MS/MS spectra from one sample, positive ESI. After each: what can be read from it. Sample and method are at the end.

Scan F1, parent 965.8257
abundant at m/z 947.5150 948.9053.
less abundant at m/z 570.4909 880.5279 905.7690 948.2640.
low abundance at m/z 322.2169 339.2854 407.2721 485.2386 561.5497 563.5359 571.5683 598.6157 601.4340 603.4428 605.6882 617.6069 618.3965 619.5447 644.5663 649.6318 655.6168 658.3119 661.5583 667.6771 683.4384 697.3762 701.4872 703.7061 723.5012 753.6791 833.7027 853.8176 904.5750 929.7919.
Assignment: Tentative composition C61H109N2O6+. This ion alone may not settle the call. RT = 1654 s

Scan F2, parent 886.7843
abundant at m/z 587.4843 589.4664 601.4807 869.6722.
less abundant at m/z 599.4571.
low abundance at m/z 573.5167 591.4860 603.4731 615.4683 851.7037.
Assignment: Tentative composition C56H104NO6+. Some main peaks are unassigned, so the spectrum may be mixed. RT = 1648 s

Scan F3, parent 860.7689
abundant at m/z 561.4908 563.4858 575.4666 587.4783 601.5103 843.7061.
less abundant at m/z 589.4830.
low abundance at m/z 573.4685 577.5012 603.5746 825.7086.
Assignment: Ion formula C54H102NO6+; adduct and structure open. RT = 1647 s

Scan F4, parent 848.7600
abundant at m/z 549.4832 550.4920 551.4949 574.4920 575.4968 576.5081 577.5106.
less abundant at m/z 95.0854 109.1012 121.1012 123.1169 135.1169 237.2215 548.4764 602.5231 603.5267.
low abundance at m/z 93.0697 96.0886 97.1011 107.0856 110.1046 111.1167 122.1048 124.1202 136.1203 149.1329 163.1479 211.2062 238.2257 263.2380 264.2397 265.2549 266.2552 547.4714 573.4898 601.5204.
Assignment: Ion formula C53H100NO6+; adduct and structure open. What was isolated is the M+2 isotope of that ion. RT = 1631 s

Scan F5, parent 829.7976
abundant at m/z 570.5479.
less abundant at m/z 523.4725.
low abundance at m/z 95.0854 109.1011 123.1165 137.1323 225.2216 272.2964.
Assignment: Low-mass fragments fit 109.1011 C8H13+, 95.0854 C7H11+. RT = 1656 s

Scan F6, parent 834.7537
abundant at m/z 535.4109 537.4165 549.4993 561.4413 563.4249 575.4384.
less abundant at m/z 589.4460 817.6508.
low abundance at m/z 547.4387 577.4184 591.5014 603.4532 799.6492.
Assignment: Tentative composition C52H100NO6+. Some main peaks are unassigned, so the spectrum may be mixed. RT = 1643 s

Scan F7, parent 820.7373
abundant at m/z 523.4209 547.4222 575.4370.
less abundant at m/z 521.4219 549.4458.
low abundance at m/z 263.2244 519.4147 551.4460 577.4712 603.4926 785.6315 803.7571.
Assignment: Ion formula C51H98NO6+; adduct and structure open. This scan alone may not settle the call. Some main peaks are unassigned, so the spectrum may be mixed. RT = 1637 s

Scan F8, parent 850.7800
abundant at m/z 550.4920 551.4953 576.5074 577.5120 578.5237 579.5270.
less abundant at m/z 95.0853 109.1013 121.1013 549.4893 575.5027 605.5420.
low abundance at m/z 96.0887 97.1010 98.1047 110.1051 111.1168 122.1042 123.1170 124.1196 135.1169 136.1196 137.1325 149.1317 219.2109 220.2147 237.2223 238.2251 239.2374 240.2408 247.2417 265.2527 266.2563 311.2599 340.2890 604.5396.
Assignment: Tentative composition C53H102NO6+. What was isolated is the M+2 isotope of that ion. RT = 1657 s

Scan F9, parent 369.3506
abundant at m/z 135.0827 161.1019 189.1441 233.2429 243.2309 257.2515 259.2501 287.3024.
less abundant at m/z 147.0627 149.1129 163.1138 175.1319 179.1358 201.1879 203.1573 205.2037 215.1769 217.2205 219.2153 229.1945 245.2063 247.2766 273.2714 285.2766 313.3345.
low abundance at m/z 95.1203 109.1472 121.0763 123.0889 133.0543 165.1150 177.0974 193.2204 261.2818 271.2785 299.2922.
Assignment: Ion formula C27H45+; adduct and structure open. This scan alone may not settle the call. Some main peaks are unassigned, so the spectrum may be mixed. RT = 1653 s

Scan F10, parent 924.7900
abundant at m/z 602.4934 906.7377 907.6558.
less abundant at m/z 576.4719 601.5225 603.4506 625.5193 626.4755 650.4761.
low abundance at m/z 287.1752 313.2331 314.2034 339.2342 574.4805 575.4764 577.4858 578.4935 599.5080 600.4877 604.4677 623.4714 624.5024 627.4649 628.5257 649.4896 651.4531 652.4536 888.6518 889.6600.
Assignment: Ion formula C59H104NO6+; adduct and structure open. What was isolated is the M+2 isotope of that ion. RT = 1625 s

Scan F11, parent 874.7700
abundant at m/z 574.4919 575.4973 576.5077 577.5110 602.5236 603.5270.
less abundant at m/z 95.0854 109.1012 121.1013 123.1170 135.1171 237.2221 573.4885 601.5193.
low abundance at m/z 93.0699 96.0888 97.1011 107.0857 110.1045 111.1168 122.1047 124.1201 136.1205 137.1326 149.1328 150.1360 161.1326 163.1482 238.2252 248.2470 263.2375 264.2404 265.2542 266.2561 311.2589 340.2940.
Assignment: Low-mass fragments fit 163.1482 C12H19+, 149.1328 C11H17+, 137.1326 C10H17+, 135.1171 C10H15+, 123.1170 C9H15+, 121.1013 C9H13+, 111.1168 C8H15+, 109.1012 C8H13+, 107.0857 C8H11+, 97.1011 C7H13+, 95.0854 C7H11+, 93.0699 C7H9+. RT = 1631 s

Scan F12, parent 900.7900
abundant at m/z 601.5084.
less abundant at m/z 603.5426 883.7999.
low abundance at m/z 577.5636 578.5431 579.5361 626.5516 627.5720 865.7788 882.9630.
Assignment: Tentative composition C57H104NO6+. What was isolated is the M+2 isotope of that ion. (p = 0.83). RT = 1658 s

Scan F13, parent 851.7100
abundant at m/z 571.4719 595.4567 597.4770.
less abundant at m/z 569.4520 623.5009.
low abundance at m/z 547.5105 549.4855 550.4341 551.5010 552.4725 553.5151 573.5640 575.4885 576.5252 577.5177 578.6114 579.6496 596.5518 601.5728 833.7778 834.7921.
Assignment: Ion C53H96NaO6+, likely [M+Na]+ of C53H96O6; structure open. (p = 0.87). RT = 1633 s.
Peak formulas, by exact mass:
  623.5009 C39H68NaO4+
  569.4520 C35H62NaO4+
  549.4855 C33H66NaO4+
  547.5105 C36H67O3+

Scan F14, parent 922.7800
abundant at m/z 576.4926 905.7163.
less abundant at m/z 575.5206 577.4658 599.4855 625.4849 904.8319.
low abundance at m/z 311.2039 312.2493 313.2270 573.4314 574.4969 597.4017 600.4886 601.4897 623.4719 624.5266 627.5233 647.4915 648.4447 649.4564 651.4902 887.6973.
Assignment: Tentative composition C59H104NO6+. This scan alone may not settle the call. RT = 1616 s

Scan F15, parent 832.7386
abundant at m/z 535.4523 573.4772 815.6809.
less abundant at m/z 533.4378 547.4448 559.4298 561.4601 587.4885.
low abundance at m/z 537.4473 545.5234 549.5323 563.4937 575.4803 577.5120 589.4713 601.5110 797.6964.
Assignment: Tentative composition C52H98NO6+. This scan alone may not settle the call. Some main peaks are unassigned, so the spectrum may be mixed. RT = 1617 s

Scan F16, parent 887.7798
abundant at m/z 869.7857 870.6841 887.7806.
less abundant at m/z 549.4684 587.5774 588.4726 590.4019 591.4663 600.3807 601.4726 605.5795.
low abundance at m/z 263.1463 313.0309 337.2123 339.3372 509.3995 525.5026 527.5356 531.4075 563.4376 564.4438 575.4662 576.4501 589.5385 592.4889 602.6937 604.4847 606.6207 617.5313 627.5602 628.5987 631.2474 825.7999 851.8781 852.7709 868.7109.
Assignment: Tentative composition C55H103N2O6+. This ion alone may not settle the call. RT = 1632 s

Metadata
Instrument: LTQ Velos ETD
Method: LC-MS/MS lipidomics, positive mode
Run type: pooled QC
Project: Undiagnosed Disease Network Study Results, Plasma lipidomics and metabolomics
